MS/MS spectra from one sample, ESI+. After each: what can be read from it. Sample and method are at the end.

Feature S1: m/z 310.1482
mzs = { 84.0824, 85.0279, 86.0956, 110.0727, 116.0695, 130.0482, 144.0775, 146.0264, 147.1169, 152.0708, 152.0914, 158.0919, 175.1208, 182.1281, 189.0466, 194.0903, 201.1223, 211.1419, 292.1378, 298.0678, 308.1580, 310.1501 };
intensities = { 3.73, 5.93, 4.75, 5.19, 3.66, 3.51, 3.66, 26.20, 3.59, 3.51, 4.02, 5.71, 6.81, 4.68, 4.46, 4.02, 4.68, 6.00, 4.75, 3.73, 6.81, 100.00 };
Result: Losses from the precursor: H2O to 292.1378. Small ions: 147.1169 C11H15+, 86.0956 C5H12N+. tR 117 s.

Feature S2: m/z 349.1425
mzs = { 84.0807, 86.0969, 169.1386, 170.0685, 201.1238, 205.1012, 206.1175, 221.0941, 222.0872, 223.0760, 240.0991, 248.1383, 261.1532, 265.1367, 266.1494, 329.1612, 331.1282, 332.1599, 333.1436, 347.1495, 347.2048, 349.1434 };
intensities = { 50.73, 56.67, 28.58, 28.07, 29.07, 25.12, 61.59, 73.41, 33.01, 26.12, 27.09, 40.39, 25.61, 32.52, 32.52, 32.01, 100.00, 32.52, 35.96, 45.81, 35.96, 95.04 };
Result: Small ions: 86.0969 C5H12N+, 84.0807 C5H10N+. tR 117 s.

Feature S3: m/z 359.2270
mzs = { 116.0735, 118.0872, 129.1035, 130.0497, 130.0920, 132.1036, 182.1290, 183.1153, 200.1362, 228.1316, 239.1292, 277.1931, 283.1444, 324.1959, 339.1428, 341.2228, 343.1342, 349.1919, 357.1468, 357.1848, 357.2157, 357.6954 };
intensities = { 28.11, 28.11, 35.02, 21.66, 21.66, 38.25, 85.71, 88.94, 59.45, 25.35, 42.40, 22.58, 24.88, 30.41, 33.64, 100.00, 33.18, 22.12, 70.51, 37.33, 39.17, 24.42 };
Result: Small ions: 130.0497 C5H8NO3+, 129.1035 C6H13N2O+, 118.0872 C5H12NO2+. tR 117 s.

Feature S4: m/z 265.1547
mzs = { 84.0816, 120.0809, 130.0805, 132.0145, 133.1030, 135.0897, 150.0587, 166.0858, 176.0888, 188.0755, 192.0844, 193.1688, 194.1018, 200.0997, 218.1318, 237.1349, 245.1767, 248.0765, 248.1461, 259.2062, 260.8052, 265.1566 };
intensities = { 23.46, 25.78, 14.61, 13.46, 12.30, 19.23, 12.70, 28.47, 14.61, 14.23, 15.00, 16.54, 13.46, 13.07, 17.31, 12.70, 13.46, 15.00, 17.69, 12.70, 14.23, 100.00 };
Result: Tentative composition C14H21N2O3+. tR 118 s.

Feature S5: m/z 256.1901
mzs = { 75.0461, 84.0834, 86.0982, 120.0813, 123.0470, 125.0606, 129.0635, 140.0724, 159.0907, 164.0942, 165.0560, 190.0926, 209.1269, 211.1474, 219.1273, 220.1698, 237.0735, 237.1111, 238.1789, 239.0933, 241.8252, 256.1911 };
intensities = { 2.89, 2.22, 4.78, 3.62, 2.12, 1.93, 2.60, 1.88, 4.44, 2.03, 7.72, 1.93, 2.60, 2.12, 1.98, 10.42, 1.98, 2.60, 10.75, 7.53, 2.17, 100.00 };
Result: Tentative composition C14H26NO3+. A better scan would help confirm this. tR 119 s.

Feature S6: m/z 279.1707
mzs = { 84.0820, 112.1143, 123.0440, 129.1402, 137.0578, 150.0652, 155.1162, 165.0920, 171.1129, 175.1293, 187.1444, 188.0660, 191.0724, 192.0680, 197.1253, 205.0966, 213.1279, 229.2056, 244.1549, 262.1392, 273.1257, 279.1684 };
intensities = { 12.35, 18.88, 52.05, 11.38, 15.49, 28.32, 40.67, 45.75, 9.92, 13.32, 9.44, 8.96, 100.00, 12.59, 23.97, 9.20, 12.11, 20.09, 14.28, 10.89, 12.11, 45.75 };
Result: Ion C15H23N2O3+, likely [M+H]+ of C15H22N2O3; structure open. Much of the strong signal is not assigned to this ion. tR 119 s.

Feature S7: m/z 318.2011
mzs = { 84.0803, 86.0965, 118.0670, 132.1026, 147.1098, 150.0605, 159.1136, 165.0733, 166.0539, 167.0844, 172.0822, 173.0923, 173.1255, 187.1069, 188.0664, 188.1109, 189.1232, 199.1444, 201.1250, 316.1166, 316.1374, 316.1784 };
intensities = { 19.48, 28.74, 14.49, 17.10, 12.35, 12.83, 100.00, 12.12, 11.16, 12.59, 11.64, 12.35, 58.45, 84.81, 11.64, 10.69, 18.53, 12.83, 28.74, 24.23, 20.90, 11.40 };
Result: Small ions: 86.0965 C5H12N+, 84.0803 C5H10N+. tR 119 s.

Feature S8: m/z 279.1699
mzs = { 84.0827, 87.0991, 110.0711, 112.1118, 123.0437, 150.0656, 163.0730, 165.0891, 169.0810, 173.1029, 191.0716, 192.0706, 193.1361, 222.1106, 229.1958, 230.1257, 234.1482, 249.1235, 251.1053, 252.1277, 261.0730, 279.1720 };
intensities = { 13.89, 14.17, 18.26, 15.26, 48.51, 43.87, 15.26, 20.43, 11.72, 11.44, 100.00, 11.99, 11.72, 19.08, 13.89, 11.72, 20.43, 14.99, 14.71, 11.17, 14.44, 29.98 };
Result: Tentative composition C15H23N2O3+. A better scan would help confirm this. tR 120 s.

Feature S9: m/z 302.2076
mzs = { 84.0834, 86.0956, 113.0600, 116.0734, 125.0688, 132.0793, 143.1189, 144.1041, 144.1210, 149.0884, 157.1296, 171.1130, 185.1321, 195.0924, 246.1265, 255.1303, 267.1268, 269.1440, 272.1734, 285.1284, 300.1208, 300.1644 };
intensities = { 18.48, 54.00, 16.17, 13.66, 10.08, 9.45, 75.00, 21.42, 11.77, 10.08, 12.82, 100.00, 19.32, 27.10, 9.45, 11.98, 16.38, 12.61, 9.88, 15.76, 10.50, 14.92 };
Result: Fragments: 171.1130 C8H15N2O2+, 143.1189 C7H15N2O+, 86.0956 C5H12N+. Tentative composition C14H28N3O4+. tR 120 s.
Candidates for C14H27N3O4 [M+H]+, with the chance of each: Gly-Ile-Leu, CCC(C)C(NC(=O)CN)C(=O)NC(CC(C)C)C(=O)O, p=0.09; CC(C)CC(N)C(=O)NCC(=O)NC(CC(C)C)C(=O)O, p=0.07; Gly-Ile-Ile, CCC(C)C(NC(=O)C(NC(=O)CN)C(C)CC)C(=O)O, p=0.07; Gly-Leu-Ile, CCC(C)C(NC(=O)C(CC(C)C)NC(=O)CN)C(=O)O, p=0.05; Gly-Leu-Leu, CC(C)CC(NC(=O)C(CC(C)C)NC(=O)CN)C(=O)O, p=0.04; something else, p=0.68

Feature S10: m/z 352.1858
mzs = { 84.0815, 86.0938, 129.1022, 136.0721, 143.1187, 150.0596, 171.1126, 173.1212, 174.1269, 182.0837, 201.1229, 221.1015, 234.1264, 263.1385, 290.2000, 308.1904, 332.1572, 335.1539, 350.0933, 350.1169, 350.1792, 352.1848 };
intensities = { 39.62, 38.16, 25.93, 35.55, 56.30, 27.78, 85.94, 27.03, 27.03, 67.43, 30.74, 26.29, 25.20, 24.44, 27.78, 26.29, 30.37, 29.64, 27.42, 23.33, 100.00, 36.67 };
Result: Tentative composition C17H26N3O5+. The call may need more than this one scan. tR 120 s.

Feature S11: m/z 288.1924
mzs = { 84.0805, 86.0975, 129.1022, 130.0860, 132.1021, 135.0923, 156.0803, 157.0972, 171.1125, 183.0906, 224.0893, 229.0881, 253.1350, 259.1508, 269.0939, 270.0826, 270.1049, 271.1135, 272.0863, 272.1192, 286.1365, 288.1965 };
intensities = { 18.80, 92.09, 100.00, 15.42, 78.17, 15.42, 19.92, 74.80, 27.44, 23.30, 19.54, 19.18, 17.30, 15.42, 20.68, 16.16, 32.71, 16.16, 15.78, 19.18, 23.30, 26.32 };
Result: Assigned ions: 171.1125 C8H15N2O2+, 157.0972 C7H13N2O2+, 156.0803 C11H10N+, 132.1021 C6H14NO2+, 129.1022 C6H13N2O+, 86.0975 C5H12N+. Tentative composition C13H26N3O4+. Class: Carboxylic acids and derivatives. tR 120 s.
Candidates for C13H25N3O4 [M+H]+, with the chance of each: Gly-Val-Leu, CC(C)CC(NC(=O)C(NC(=O)CN)C(C)C)C(=O)O, p=0.14; Gly-Val-Ile, CCC(C)C(NC(=O)C(NC(=O)CN)C(C)C)C(=O)O, p=0.08; something else, p=0.78

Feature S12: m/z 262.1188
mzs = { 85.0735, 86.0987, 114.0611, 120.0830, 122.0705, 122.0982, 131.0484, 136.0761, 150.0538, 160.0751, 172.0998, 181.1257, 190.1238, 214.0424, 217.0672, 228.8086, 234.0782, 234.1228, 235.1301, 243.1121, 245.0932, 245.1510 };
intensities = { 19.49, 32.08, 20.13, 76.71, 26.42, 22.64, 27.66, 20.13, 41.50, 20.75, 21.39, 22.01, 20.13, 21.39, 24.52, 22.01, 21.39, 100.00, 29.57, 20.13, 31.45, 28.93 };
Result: Losses from the precursor: NH3 to 245.0932, CO to 234.1228. tR 124 s.

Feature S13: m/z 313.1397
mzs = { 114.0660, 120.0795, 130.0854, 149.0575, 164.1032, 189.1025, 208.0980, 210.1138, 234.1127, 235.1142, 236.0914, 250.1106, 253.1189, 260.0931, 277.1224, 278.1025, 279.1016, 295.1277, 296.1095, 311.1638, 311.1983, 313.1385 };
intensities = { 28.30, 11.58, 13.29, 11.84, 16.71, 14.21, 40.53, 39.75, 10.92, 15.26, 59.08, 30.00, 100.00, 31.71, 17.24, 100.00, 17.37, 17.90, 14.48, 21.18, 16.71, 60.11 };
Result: Main product ions: 278.1025 C14H16NO5+, 253.1189 C12H17N2O4+, 236.0914 C12H14NO4+. Tentative composition C14H21N2O6+. tR 125 s.

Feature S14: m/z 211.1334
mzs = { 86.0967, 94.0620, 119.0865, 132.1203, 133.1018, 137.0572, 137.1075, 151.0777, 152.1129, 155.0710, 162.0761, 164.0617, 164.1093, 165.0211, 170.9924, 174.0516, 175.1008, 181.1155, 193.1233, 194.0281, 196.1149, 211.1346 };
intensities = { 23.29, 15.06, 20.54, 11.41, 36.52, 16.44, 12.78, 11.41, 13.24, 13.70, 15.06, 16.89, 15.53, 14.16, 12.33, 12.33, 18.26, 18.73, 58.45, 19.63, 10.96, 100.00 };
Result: Losses from the precursor: H2O to 193.1233, C4H8 to 155.0710. Small ions: 137.1075 C8H13N2+, 133.1018 C10H13+, 119.0865 C9H11+, 86.0967 C5H12N+. tR 125 s.

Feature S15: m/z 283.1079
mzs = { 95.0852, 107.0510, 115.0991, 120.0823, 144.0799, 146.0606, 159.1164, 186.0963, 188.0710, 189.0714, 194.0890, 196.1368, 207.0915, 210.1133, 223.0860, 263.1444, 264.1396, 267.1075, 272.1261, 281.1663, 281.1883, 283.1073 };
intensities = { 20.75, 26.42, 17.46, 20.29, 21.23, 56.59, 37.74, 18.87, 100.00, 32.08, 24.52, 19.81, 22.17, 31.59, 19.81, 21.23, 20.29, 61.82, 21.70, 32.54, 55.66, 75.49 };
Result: Main product ions: 189.0714 C15H9+, 188.0710 C11H10NO2+, 146.0606 C9H8NO+. Ion C16H15N2O3+, likely [M+H]+ of C16H14N2O3; structure open. tR 125 s.

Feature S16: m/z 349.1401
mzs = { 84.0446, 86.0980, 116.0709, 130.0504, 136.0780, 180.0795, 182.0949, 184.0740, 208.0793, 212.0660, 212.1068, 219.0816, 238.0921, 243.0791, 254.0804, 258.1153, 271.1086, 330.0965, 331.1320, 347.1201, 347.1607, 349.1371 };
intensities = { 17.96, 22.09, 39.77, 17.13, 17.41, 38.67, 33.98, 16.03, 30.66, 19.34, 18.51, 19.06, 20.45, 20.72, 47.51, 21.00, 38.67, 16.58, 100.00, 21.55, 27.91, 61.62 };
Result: Small ions: 130.0504 C5H8NO3+, 116.0709 C5H10NO2+, 84.0446 C4H6NO+. tR 126 s.

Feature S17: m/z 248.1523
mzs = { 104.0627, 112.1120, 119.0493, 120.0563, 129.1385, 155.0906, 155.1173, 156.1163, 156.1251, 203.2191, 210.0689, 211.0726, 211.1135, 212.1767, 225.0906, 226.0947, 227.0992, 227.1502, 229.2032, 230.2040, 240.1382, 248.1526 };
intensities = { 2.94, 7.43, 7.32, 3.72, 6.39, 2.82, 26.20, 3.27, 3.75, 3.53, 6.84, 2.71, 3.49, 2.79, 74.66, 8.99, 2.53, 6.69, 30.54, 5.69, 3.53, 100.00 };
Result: Small ions: 129.1385 C7H17N2+, 112.1120 C7H14N+. tR 131 s.

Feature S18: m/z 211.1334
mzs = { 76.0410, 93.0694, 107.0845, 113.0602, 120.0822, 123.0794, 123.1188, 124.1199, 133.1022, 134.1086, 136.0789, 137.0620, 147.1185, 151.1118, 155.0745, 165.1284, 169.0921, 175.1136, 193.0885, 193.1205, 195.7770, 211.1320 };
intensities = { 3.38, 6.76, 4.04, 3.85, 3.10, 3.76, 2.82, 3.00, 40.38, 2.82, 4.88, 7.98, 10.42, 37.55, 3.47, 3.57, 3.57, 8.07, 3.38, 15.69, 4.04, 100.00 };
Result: [M+H]+ of C12H18O3; best candidate, uncertain: Jasmonic acid, CCC=CCC1C(=O)CCC1CC(=O)O. A better scan would help confirm this. tR 132 s.
Candidates for C12H18O3 [M+H]+, with the chance of each: Jasmonic acid, CCC=CCC1C(=O)CCC1CC(=O)O, p=0.62; something else, p=0.38

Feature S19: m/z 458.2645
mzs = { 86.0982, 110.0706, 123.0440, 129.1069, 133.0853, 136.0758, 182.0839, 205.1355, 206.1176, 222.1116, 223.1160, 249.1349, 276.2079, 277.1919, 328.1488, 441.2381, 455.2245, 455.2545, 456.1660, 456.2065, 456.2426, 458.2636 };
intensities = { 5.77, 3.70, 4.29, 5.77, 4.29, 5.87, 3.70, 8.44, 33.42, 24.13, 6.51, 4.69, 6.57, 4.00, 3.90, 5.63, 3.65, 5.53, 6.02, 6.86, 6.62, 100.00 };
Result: Ion C25H36N3O5+, likely [M+H]+ of C25H35N3O5; structure open. Class: Phenols. A better scan would help confirm this. tR 133 s.

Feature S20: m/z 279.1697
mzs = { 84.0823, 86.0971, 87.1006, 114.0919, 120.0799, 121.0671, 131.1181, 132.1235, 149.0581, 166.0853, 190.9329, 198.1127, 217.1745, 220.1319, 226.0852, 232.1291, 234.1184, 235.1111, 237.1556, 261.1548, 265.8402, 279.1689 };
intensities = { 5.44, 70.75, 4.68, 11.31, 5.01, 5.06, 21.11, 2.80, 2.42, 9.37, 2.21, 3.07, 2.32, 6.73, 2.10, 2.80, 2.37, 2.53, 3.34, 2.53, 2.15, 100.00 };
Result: Ion C15H23N2O3+, likely [M+H]+ of C15H22N2O3; structure open. Class: Carboxylic acids and derivatives. tR 134 s.
Candidates for C15H22N2O3 [M+H]+, with the chance of each: H-Ile-Phe, CCC(C)C(N)C(=O)NC(Cc1ccccc1)C(=O)O, p=0.18; H-Leu-Phe-OH, CC(C)CC(N)C(=O)NC(Cc1ccccc1)C(=O)O, p=0.13; something else, p=0.69

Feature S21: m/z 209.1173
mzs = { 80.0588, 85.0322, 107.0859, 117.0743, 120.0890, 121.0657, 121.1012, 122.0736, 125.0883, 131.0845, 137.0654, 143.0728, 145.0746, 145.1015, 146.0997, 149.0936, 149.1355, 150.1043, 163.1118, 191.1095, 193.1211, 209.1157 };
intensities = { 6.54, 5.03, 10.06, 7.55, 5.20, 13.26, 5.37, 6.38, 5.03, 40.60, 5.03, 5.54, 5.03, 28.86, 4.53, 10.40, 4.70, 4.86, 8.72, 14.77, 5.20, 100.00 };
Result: Losses from the precursor: CH2O2 to 163.1118, CH2O2 + H2O to 145.1015. Small ions: 145.1015 C11H13+, 121.1012 C9H13+, 121.0657 C8H9O+, 107.0859 C8H11+. tR 134 s.

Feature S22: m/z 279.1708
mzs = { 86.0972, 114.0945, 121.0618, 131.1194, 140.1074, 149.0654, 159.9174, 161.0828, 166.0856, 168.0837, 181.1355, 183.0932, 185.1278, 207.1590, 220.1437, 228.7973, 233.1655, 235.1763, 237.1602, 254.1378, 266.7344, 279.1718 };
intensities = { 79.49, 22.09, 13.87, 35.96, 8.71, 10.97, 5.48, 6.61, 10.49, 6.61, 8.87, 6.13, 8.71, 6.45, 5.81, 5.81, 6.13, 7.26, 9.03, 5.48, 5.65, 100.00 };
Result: Fragments: 237.1602 C13H21N2O2+, 185.1278 C9H17N2O2+, 166.0856 C9H12NO2+, 140.1074 C8H14NO+, 121.0618 C3H9N2O3+, 86.0972 C5H12N+. Ion C15H23N2O3+, likely [M+H]+ of C15H22N2O3; structure open. tR 135 s.
Candidates for C15H22N2O3 [M+H]+, with the chance of each: tolycaine, CCN(CC)CC(=O)Nc1c(C)cccc1C(=O)OC, p=0.24; H-Leu-Phe-OH, CC(C)CC(N)C(=O)NC(Cc1ccccc1)C(=O)O, p=0.06; something else, p=0.70

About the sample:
Species: Mus musculus
Instrument: maXis
Run details: treatment: poly I:C, Streptococcus; material: cecum
Study: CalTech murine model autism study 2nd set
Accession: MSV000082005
